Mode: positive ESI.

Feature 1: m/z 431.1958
strong (>30%): 388.139 [C21H21N2NaO4+•] 389.146 [C21H22N2NaO4+]
medium (5-30%): 204.063 [C9H11NNaO3+] 205.069 390.151
weak (<5%): 177.076 190.046 208.992 266.118 321.226 373.118
Result: Ion C24H28N2NaO4+, likely [M+Na]+ of C24H28N2O4; structure open. Another ion of the same compound would help confirm this. Confidence 0.80. RT = 8.6 min

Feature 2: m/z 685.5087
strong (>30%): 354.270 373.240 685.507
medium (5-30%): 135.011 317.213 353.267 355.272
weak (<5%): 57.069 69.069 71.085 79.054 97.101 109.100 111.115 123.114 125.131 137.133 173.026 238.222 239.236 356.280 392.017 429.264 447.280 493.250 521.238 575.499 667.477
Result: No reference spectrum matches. No confident formula. Low-mass fragments fit 79.054 C6H7+, 71.085 C5H11+, 57.069 C4H9+. RT = 8.7 min

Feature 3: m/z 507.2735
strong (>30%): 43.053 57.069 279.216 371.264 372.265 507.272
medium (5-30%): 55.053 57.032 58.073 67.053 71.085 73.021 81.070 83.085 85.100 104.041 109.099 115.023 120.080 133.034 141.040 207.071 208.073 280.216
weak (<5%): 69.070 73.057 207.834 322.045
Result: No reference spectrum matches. No confident formula. Low-mass fragments fit 120.080 C8H10N+, 83.085 C6H11+, 81.070 C6H9+, 71.085 C5H11+, 67.053 C5H7+, 57.069 C4H9+, 57.032 C3H5O+, 55.053 C4H7+. RT = 8.8 min

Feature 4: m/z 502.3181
strong (>30%): 57.069 [C4H9+] 133.101 [C10H13+] 149.096 [C10H13O+]
medium (5-30%): 41.038 [C3H5+] 43.017 [C2H3O+] 43.053 [C3H7+] 55.017 [C3H3O+] 55.053 [C4H7+] 57.033 [C3H5O+] 61.028 [C2H5O2+] 69.033 [C4H5O+] 69.069 [C5H9+] 71.048 [C4H7O+] 79.054 [C6H7+] 81.070 [C6H9+] 83.049 [C5H7O+] 85.028 [C4H5O2+] 85.064 [C5H9O+] 91.054 [C7H7+ benzyl/tropylium] 93.069 [C7H9+] 105.069 [C8H9+] 109.064 [C7H9O+] 111.043 [C6H7O2+] 111.080 [C7H11O+] 127.075 [C7H11O2+] 147.080 [C10H11O+] 153.091 [C9H13O2+] 171.101 [C9H15O3+]
Result: [M+NH4]+ of C29H40O6, probably CCCc1ccc(C2OC(C(O)CO)C3OC(c4ccc(CCC)cc4)OC(CCC)C3O2)cc1. Confidence 0.78. RT = 8.8 min.
Candidates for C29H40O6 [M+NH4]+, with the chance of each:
- CCCc1ccc(C2OC(C(O)CO)C3OC(c4ccc(CCC)cc4)OC(CCC)C3O2)cc1: 78%
- not listed: 22%

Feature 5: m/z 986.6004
strong (>30%): 485.290 [C29H41O6+]
medium (5-30%): 133.102 [C10H13+] 189.113 337.201 [C19H29O5+] 486.293 502.315 [C29H44NO6+]
weak (<5%): 149.095 351.180 [C19H27O6+]
Result: [2M+NH4]+ of C29H40O6; probably CCCc1ccc(C2OC(C(O)CO)C3OC(c4ccc(CCC)cc4)OC(CCC)C3O2)cc1 or a near isomer. Another ion of the same compound would help confirm this. Confidence 0.77. RT = 8.8 min

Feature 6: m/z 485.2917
strong (>30%): 91.053 [C7H7+ benzyl/tropylium] 133.101 [C10H13+]
medium (5-30%): 43.053 [C3H7+] 57.069 [C4H9+] 79.054 [C6H7+] 81.070 [C6H9+] 85.064 [C5H9O+] 105.069 [C8H9+] 111.080 [C7H11O+] 127.076 [C7H11O2+] 147.080 [C10H11O+] 149.096 [C10H13O+]
weak (<5%): 43.017 55.054 [C4H7+] 57.033 65.038 67.053 69.069 71.048 85.028 [C4H5O2+] 93.069 [C7H9+] 104.062 109.064 186.221
Result: [M+H]+ of C29H40O6, probably CCCc1ccc(C2OC(C(O)CO)C3OC(c4ccc(CCC)cc4)OC(CCC)C3O2)cc1. Confidence 0.83. RT = 8.9 min.
Candidates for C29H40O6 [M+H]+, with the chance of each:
- CCCc1ccc(C2OC(C(O)CO)C3OC(c4ccc(CCC)cc4)OC(CCC)C3O2)cc1: 83%
- not listed: 17%

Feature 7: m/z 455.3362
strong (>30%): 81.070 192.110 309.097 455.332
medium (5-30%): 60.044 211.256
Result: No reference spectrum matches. No confident formula. Low-mass fragments fit 81.070 C6H9+, 60.044 C2H6NO+. RT = 8.9 min

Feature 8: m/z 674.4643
strong (>30%): 267.123 [C14H19O5+] 323.186 [C18H27O5+]
medium (5-30%): 83.049 [C5H7O+] 155.069 [C8H11O3+] 163.112 [C11H15O+] 196.111 [C14H14N+] 219.172 309.140 315.011 324.188 379.246 [C22H35O5+] 415.176 471.237 527.300
weak (<5%): 43.053 55.053 71.048 [C4H7O+] 91.053 101.061 107.048 159.080 163.006 170.090 182.079 265.815 268.129 365.190 527.123
Result: [M+NH4]+ of C39H60O8, probably CC(C)(C)c1cc(CCC(=O)OCC(CO)(CO)COC(=O)CCc2cc(C(C)(C)C)c(O)c(C(C)(C)C)c2)cc(C(C)(C)C)c1O. Likely class: Benzene and substituted derivatives. Confidence 0.74. RT = 9.1 min.
Candidates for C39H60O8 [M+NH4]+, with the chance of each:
- CC(C)(C)c1cc(CCC(=O)OCC(CO)(CO)COC(=O)CCc2cc(C(C)(C)C)c(O)c(C(C)(C)C)c2)cc(C(C)(C)C)c1O: 74%
- not listed: 26%

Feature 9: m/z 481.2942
strong (>30%): 355.224 [C21H32NaO3+] 481.293 [C28H42NaO5+ (precursor)]
weak (<5%): 157.103 354.152 355.402 463.341 478.227
Result: Ion C28H42NaO5+, likely [M+Na]+ of C28H42O5; structure open. A better scan would help confirm this. Confidence 0.73. RT = 9.2 min.
Candidates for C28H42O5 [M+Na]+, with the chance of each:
- Chaxine B, CC(C)C(C)C=CC(C)C1CCC2C(=CC(=O)OC3(C)CCC(O)CC3=O)C(=O)CCC21C: 29%
- not listed: 71%

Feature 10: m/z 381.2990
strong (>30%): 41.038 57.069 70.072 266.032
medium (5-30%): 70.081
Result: Composition C21H42NaO4+; not identified further. Another ion of the same compound would help confirm this. Some main peaks are unassigned, so the spectrum may be mixed. RT = 9.2 min

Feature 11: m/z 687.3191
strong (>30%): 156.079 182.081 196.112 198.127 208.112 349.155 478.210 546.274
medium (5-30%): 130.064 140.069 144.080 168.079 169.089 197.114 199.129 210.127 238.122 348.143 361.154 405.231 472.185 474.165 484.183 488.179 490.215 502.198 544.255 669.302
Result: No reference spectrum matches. No confident formula. Losses from the precursor: H2O to 669.302. Low-mass fragments fit 156.079 C11H10N+, 144.080 C10H10N+, 130.064 C9H8N+. Commonly read as 130.064 (indole methylene), though other structures fit. RT = 9.3 min

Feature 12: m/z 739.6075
strong (>30%): 381.297
medium (5-30%): 204.064 205.069 [C8H13O6+] 357.353 370.127 374.122 382.295 387.134 388.139
weak (<5%): 114.025 185.123 196.111 263.239 294.947 319.259 [C19H36NaO2+] 380.788 382.077 383.172 385.138 389.147 524.176
Result: Likely the lipid MG 18:0 (C21H42O4, [2M+Na]+). Another ion of the same compound would help confirm this. Confidence 0.90. RT = 9.3 min

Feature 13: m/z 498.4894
strong (>30%): 270.279 [C17H36NO+] 498.487 [C31H64NO3+ (precursor)]
medium (5-30%): 255.230 406.238
weak (<5%): 89.059 102.090 107.087 220.149 226.283 227.200 [C14H27O2+] 256.305 257.086 260.109 298.311 [C19H40NO+] 317.318 341.303 495.991 496.699
Result: Best ion formula, uncertain: C31H64NO3+. A better scan would help confirm this. Confidence 0.89. RT = 9.4 min.
Candidates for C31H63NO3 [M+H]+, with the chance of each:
- CCCCCCCCCCCCCC(=O)OCCN(CCO)CCCCCCCCCCCCC (in silico): 13%
- not listed: 87%

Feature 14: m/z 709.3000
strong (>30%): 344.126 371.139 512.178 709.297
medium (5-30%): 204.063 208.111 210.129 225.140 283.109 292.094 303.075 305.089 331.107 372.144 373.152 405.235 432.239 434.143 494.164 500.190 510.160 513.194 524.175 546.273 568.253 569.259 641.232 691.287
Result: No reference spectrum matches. No confident formula. Losses from the precursor: C5H8 to 641.232. RT = 9.4 min

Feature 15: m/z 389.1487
strong (>30%): 70.028 [C3H4NO+] 80.049 [C5H6N+] 88.039 [C3H6NO2+] 207.067 [C14H9NO+•] 305.127
medium (5-30%): 60.045 [C2H6NO+] 163.058
weak (<5%): 164.042
Result: Best ion formula, uncertain: C21H22N2NaO4+. A better scan would help confirm this. Confidence 0.69. RT = 9.5 min

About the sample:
Listed for the study as a whole: Aspergillus parvulus, Aspergillus christenseniae, Talaromyces islandicus, Penicillium cf. griseofulvum
Acquired on: 6545 Q-TOF LC/MS
Study: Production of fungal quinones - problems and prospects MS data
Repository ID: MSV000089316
